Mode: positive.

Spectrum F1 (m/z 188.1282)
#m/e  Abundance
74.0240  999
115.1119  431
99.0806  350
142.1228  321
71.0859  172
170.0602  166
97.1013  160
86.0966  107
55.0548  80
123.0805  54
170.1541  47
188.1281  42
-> Tentatively 2-amino-4-oxononanoic acid, CCCCCC(=O)CC(N)C(=O)O (C9H17NO3, [M+H]+). Confidence 0.69. Eluted at 97 s.
Peak assignments: m/z 55.0548 C4H7+; m/z 71.0859 C5H11+; m/z 74.0240 C2H4NO2+; m/z 86.0966 C5H12N+; m/z 97.1013 C7H13+ (loss of C2H5NO3); m/z 99.0806 C6H11O+ (loss of C3H7NO2); m/z 115.1119 C7H15O+ (loss of C2H3NO2); m/z 123.0805 C8H11O+ (loss of CH7NO2); m/z 142.1228 C8H16NO+ (loss of CH2O2); m/z 188.1281 C9H18NO3+ precursor
Chance of each structure for C9H17NO3 [M+H]+: 0.69 2-amino-4-oxononanoic acid, CCCCCC(=O)CC(N)C(=O)O; 0.31 other

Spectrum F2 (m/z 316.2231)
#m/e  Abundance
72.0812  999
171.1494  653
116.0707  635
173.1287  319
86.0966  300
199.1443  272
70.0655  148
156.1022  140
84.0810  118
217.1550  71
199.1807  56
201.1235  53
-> [M+H]+ of C15H29N3O4; a weak lead is CC(C)C(N)C(=O)NC(C(=O)NC(C(=O)O)C(C)C)C(C)C or something close to it. Likely class: Polypeptides. Confidence 0.70. Eluted at 98 s.
Peak assignments: m/z 70.0655 C4H8N+; m/z 72.0812 C4H10N+; m/z 84.0810 C5H10N+; m/z 86.0966 C5H12N+; m/z 116.0707 C5H10NO2+; m/z 156.1022 C8H14NO2+; m/z 171.1494 C9H19N2O+; m/z 173.1287 C8H17N2O2+; m/z 199.1443 C10H19N2O2+; m/z 199.1807 C11H23N2O+; m/z 201.1235 C9H17N2O3+; m/z 217.1550 C10H21N2O3+ (loss of C5H9NO)
Chance of each structure for C15H29N3O4 [M+H]+: 0.70 CC(C)C(N)C(=O)NC(C(=O)NC(C(=O)O)C(C)C)C(C)C; 0.30 other

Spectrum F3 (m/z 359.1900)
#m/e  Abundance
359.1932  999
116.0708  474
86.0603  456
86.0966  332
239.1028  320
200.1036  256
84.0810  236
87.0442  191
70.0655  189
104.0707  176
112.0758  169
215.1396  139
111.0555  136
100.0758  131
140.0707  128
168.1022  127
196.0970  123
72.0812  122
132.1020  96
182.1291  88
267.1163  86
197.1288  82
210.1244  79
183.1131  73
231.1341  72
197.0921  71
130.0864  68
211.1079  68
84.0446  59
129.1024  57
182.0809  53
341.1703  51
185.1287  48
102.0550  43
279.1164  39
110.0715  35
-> By mass alone: 116.0708 C5H10NO2+, 111.0555 C5H7N2O+, 104.0707 C4H10NO2+, 102.0550 C4H8NO2+, 87.0442 C4H7O2+, 86.0966 C5H12N+, 86.0603 C4H8NO+, 84.0810 C5H10N+, 84.0446 C4H6NO+, 72.0812 C4H10N+, 70.0655 C4H8N+. Possible markers: 86.0966 (leucine or isoleucine immonium), 84.0810 (lysine or pipecolate immonium), 70.0655 (proline immonium). No confident formula. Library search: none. Eluted at 99 s.

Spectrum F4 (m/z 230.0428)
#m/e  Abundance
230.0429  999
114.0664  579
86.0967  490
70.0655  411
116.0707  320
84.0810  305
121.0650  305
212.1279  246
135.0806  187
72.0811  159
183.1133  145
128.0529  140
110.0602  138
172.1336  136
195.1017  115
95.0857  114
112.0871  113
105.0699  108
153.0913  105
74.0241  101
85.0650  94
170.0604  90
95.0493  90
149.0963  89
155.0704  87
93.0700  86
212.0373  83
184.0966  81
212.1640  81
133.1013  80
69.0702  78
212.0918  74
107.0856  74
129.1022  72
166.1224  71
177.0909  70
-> By mass alone: 116.0707 C5H10NO2+, 105.0699 C8H9+, 74.0241 C2H4NO2+, 72.0811 C4H10N+, 70.0655 C4H8N+. Possible markers: 70.0655 (proline immonium). No confident formula. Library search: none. Eluted at 99 s.

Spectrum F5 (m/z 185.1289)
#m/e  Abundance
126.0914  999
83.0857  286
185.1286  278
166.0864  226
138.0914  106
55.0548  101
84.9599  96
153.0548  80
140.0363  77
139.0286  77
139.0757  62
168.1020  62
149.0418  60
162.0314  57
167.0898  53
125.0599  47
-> C9H17N2O2+; most likely C9H16N2O2 as [M+H]+. No structure assigned. This scan alone may not settle the call. Confidence 0.71. Eluted at 100 s.
Peak assignments: m/z 55.0548 C4H7+; m/z 83.0857 C6H11+; m/z 125.0599 C7H9O2+ (loss of C2H8N2); m/z 126.0914 C7H12NO+ (loss of C2H5NO); m/z 138.0914 C8H12NO+ (loss of CH5NO); m/z 139.0757 C8H11O2+ (loss of CH6N2); m/z 168.1020 C9H14NO2+ (loss of NH3); m/z 185.1286 C9H17N2O2+ precursor

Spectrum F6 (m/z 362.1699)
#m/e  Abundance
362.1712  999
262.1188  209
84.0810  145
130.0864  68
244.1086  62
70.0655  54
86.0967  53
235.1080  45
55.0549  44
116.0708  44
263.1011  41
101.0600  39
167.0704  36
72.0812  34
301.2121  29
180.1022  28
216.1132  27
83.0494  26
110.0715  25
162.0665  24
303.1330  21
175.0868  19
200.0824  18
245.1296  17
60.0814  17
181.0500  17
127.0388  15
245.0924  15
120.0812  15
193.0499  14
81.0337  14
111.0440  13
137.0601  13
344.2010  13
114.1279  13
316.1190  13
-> Ion formula probably C18H24N3O5+. Confidence 0.81. Eluted at 100 s.
Peak assignments: m/z 55.0549 C4H7+; m/z 60.0814 C3H10N+; m/z 70.0655 C4H8N+; m/z 72.0812 C4H10N+; m/z 81.0337 C5H5O+; m/z 83.0494 C5H7O+; m/z 84.0810 C5H10N+; m/z 86.0967 C5H12N+; m/z 101.0600 C5H9O2+; m/z 110.0715 C5H8N3+; m/z 111.0440 C6H7O2+; m/z 114.1279 C7H16N+; m/z 116.0708 C5H10NO2+; m/z 120.0812 C8H10N+; m/z 127.0388 C6H7O3+; m/z 130.0864 C6H12NO2+; m/z 137.0601 C8H9O2+; m/z 162.0665 C8H8N3O+; m/z 167.0704 C9H11O3+; m/z 175.0868 C10H11N2O+; m/z 180.1022 C10H14NO2+; m/z 181.0500 C9H9O4+; m/z 193.0499 C10H9O4+; m/z 200.0824 C11H10N3O+; m/z 216.1132 C12H14N3O+; m/z 235.1080 C12H15N2O3+; m/z 244.1086 C13H14N3O2+; m/z 245.0924 C13H13N2O3+; m/z 245.1296 C14H17N2O2+; m/z 262.1188 C13H16N3O3+; m/z 263.1011 C13H15N2O4+ (loss of C5H9NO); m/z 303.1330 C16H19N2O4+ (loss of C2H5NO); m/z 316.1190 C17H18NO5+ (loss of CH6N2); m/z 362.1712 C18H24N3O5+ precursor

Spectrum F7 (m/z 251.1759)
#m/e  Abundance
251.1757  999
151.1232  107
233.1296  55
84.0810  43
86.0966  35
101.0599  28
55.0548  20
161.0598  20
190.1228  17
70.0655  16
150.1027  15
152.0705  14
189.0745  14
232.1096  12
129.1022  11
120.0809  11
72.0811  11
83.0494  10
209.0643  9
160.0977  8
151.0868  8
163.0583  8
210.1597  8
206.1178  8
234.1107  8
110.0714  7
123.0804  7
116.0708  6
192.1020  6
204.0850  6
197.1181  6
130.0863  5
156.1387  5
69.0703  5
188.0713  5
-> Ion formula probably C14H23N2O2+. Confidence 0.55. Eluted at 100 s.
Peak assignments: m/z 55.0548 C4H7+; m/z 69.0703 C5H9+; m/z 70.0655 C4H8N+; m/z 72.0811 C4H10N+; m/z 83.0494 C5H7O+; m/z 84.0810 C5H10N+; m/z 86.0966 C5H12N+; m/z 101.0599 C5H9O2+; m/z 116.0708 C5H10NO2+; m/z 120.0809 C8H10N+; m/z 123.0804 C8H11O+; m/z 129.1022 C6H13N2O+; m/z 130.0863 C6H12NO2+; m/z 151.0868 C8H11N2O+; m/z 151.1232 C9H15N2+; m/z 152.0705 C8H10NO2+ (loss of C6H13N); m/z 156.1387 C9H18NO+ (loss of C5H5NO); m/z 190.1228 C12H16NO+ (loss of C2H7NO); m/z 192.1020 C11H14NO2+ (loss of C3H9N); m/z 206.1178 C12H16NO2+ (loss of C2H7N); m/z 251.1757 C14H23N2O2+ precursor

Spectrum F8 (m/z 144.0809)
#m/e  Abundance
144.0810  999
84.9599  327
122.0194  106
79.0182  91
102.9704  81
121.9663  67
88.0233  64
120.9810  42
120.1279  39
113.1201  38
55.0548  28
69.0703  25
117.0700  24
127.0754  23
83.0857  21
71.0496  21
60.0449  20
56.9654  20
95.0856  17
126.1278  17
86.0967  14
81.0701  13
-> Ion formula probably C10H10N+. This scan alone may not settle the call. Eluted at 101 s.

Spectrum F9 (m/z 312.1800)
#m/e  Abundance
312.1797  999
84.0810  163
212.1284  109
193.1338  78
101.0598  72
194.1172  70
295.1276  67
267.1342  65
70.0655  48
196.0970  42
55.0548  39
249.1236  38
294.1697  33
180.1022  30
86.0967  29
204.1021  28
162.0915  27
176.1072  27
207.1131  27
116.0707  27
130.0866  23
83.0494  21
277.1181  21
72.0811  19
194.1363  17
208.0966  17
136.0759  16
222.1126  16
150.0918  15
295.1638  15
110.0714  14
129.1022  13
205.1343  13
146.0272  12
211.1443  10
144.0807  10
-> Ion formula probably C16H26NO5+. This scan alone may not settle the call. Confidence 0.71. Eluted at 101 s.
Peak assignments: m/z 55.0548 C4H7+; m/z 70.0655 C4H8N+; m/z 72.0811 C4H10N+; m/z 83.0494 C5H7O+; m/z 84.0810 C5H10N+; m/z 86.0967 C5H12N+; m/z 101.0598 C5H9O2+; m/z 116.0707 C5H10NO2+; m/z 130.0866 C6H12NO2+; m/z 136.0759 C8H10NO+; m/z 144.0807 C10H10N+; m/z 150.0918 C9H12NO+; m/z 162.0915 C10H12NO+; m/z 176.1072 C11H14NO+; m/z 180.1022 C10H14NO2+; m/z 194.1172 C11H16NO2+; m/z 196.0970 C10H14NO3+; m/z 208.0966 C11H14NO3+; m/z 212.1284 C11H18NO3+; m/z 222.1126 C12H16NO3+ (loss of C4H10O2); m/z 294.1697 C16H24NO4+ (loss of H2O); m/z 312.1797 C16H26NO5+ precursor

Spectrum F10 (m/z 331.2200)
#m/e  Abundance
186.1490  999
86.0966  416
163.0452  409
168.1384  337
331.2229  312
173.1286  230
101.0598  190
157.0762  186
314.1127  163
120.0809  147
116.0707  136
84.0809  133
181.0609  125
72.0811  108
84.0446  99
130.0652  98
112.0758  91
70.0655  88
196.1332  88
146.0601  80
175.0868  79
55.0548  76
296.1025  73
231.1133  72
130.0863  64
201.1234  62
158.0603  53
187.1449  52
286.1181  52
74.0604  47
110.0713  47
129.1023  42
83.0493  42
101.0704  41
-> C16H31N2O5+; most likely C16H30N2O5 as [M+H]+. No structure assigned. Likely class: Carboxylic acids and derivatives. Confidence 0.90. Eluted at 103 s.
Peak assignments: m/z 55.0548 C4H7+; m/z 70.0655 C4H8N+; m/z 72.0811 C4H10N+; m/z 74.0604 C3H8NO+; m/z 83.0493 C5H7O+; m/z 84.0446 C4H6NO+; m/z 84.0809 C5H10N+; m/z 86.0966 C5H12N+; m/z 101.0598 C5H9O2+; m/z 101.0704 C4H9N2O+; m/z 112.0758 C6H10NO+; m/z 116.0707 C5H10NO2+; m/z 120.0809 C8H10N+; m/z 129.1023 C6H13N2O+; m/z 130.0652 C9H8N+; m/z 130.0863 C6H12NO2+; m/z 146.0601 C9H8NO+; m/z 157.0762 C10H9N2+; m/z 158.0603 C10H8NO+; m/z 168.1384 C10H18NO+; m/z 173.1286 C8H17N2O2+; m/z 175.0868 C10H11N2O+; m/z 181.0609 C8H9N2O3+; m/z 186.1490 C10H20NO2+; m/z 187.1449 C9H19N2O2+; m/z 196.1332 C11H18NO2+; m/z 201.1234 C9H17N2O3+; m/z 331.2229 C16H31N2O5+ precursor

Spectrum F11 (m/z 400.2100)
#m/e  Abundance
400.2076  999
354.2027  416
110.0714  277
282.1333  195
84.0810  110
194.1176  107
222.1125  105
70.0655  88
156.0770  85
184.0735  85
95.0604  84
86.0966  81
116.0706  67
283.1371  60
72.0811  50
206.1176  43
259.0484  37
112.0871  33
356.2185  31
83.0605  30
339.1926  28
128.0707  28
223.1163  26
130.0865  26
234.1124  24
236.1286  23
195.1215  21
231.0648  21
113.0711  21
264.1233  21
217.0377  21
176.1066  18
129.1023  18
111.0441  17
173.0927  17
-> C18H30N3O7+; most likely C18H29N3O7 as [M+H]+. No structure assigned. Confidence 0.73. Eluted at 103 s.
Peak assignments: m/z 70.0655 C4H8N+; m/z 72.0811 C4H10N+; m/z 83.0605 C4H7N2+; m/z 84.0810 C5H10N+; m/z 86.0966 C5H12N+; m/z 95.0604 C5H7N2+; m/z 110.0714 C5H8N3+; m/z 111.0441 C6H7O2+; m/z 112.0871 C5H10N3+; m/z 113.0711 C5H9N2O+; m/z 116.0706 C5H10NO2+; m/z 128.0707 C6H10NO2+; m/z 129.1023 C6H13N2O+; m/z 130.0865 C6H12NO2+; m/z 156.0770 C6H10N3O2+; m/z 173.0927 C7H13N2O3+; m/z 176.1066 C11H14NO+; m/z 184.0735 C9H12O4+•; m/z 194.1176 C11H16NO2+; m/z 206.1176 C12H16NO2+; m/z 222.1125 C12H16NO3+; m/z 234.1124 C13H16NO3+; m/z 236.1286 C13H18NO3+; m/z 264.1233 C14H18NO4+; m/z 282.1333 C14H20NO5+; m/z 339.1926 C17H27N2O5+ (loss of CH3NO2); m/z 354.2027 C17H28N3O5+ (loss of CH2O2); m/z 356.2185 C17H30N3O5+ (loss of CO2); m/z 400.2076 C18H30N3O7+ precursor
Chance of each structure for C18H29N3O7 [M+H]+: 0.12 O=C(CCCCCCCC(=O)OCC(O)CO)NC(Cc1cnc[nH]1)C(=O)O (in silico); 0.04 CCC(CO)(CO)COC(=O)CCCCC(=O)NC(Cc1cnc[nH]1)C(=O)O (in silico); 0.84 other

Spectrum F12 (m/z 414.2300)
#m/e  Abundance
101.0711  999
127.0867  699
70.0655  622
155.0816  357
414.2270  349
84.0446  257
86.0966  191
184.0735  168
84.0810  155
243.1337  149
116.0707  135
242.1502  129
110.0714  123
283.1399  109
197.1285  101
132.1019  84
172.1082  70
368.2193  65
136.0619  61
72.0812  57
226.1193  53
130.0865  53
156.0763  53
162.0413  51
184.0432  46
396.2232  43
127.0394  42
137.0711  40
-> By mass alone: 156.0763 C6H10N3O2+, 116.0707 C5H10NO2+, 101.0711 C4H9N2O+, 86.0966 C5H12N+, 84.0810 C5H10N+, 84.0446 C4H6NO+, 72.0812 C4H10N+, 70.0655 C4H8N+. Possible markers: 84.0810 (lysine or pipecolate immonium), 84.0446 (glutamate or glutamine fragment), 70.0655 (proline immonium). No confident formula. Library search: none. Eluted at 104 s.

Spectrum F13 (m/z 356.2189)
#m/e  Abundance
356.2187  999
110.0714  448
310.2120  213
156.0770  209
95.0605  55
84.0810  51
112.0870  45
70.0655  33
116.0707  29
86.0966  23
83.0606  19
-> C17H30N3O5+; most likely C17H29N3O5 as [M+H]+. No structure assigned. Likely class: Carboxylic acids and derivatives. Confidence 0.86. Eluted at 104 s.
Peak assignments: m/z 70.0655 C4H8N+; m/z 83.0606 C4H7N2+; m/z 84.0810 C5H10N+; m/z 86.0966 C5H12N+; m/z 95.0605 C5H7N2+; m/z 110.0714 C5H8N3+; m/z 112.0870 C5H10N3+; m/z 116.0707 C5H10NO2+; m/z 156.0770 C6H10N3O2+; m/z 310.2120 C16H28N3O3+ (loss of CH2O2); m/z 356.2187 C17H30N3O5+ precursor

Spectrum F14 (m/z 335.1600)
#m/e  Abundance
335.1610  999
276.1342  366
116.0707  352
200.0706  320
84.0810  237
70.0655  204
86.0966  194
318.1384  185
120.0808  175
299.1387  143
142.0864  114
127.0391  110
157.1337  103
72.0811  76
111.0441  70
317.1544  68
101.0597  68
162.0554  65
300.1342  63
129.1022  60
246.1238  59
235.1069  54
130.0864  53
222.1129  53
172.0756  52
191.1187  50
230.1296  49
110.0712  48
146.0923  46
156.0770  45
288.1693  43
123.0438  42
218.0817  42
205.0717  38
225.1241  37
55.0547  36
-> Ion formula probably C17H23N2O5+. Confidence 0.72. Eluted at 104 s.
Peak assignments: m/z 55.0547 C4H7+; m/z 70.0655 C4H8N+; m/z 72.0811 C4H10N+; m/z 84.0810 C5H10N+; m/z 86.0966 C5H12N+; m/z 101.0597 C5H9O2+; m/z 111.0441 C6H7O2+; m/z 116.0707 C5H10NO2+; m/z 120.0808 C8H10N+; m/z 123.0438 C7H7O2+; m/z 127.0391 C6H7O3+; m/z 129.1022 C6H13N2O+; m/z 130.0864 C6H12NO2+; m/z 142.0864 C7H12NO2+; m/z 157.1337 C8H17N2O+; m/z 162.0554 C9H8NO2+; m/z 172.0756 C11H10NO+; m/z 191.1187 C11H15N2O+; m/z 200.0706 C12H10NO2+; m/z 218.0817 C12H12NO3+; m/z 222.1129 C12H16NO3+; m/z 225.1241 C11H17N2O3+; m/z 230.1296 C15H18O2+•; m/z 235.1069 C12H15N2O3+; m/z 246.1238 C15H18O3+•; m/z 276.1342 C16H20O4+•; m/z 299.1387 C17H19N2O3+ (loss of 2 H2O); m/z 335.1610 C17H23N2O5+ precursor

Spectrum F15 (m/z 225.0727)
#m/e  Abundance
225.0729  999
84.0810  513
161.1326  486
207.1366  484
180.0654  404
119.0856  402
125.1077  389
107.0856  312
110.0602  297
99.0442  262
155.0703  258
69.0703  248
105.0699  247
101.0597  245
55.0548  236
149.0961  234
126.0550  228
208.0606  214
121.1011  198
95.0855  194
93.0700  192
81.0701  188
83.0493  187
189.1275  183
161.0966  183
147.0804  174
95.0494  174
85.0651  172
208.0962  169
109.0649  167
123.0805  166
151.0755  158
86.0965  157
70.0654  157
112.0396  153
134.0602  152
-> By mass alone: 95.0855 C7H11+, 93.0700 C7H9+, 81.0701 C6H9+, 69.0703 C5H9+, 55.0548 C4H7+. No confident formula. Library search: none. Eluted at 104 s.

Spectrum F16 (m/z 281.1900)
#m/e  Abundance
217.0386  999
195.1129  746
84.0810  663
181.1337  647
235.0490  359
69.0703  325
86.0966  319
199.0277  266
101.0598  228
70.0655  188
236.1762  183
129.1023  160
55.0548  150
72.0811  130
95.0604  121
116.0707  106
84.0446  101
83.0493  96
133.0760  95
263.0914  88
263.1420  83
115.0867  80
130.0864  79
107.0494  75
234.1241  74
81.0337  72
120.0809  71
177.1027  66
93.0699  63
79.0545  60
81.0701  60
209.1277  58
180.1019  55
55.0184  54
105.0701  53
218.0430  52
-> By mass alone: 105.0701 C8H9+, 93.0699 C7H9+, 86.0966 C5H12N+, 81.0701 C6H9+, 79.0545 C6H7+, 72.0811 C4H10N+, 70.0655 C4H8N+, 69.0703 C5H9+, 55.0548 C4H7+, 55.0184 C3H3O+. Possible markers: 86.0966 (leucine or isoleucine immonium), 70.0655 (proline immonium). No confident formula. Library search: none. Eluted at 105 s.

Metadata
Instrument: Q Exactive
Method: C18 positive ESI, Q Exactive
Run type: blank
Title: Amerindians UrbanizationGradient
